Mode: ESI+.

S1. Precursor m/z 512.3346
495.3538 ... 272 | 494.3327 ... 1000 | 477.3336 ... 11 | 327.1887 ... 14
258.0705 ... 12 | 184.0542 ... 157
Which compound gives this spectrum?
Composition C24H51NO8P+; not identified further. A better scan would help confirm this. Much of the strong signal is not assigned to this ion. Observed at 404 s.

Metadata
Species: Homo sapiens
Mass spectrometer: LTQ Velos ETD
Clinical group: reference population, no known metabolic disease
Material: blood plasma
Method: LC-MS/MS lipidomics positive mode
Title: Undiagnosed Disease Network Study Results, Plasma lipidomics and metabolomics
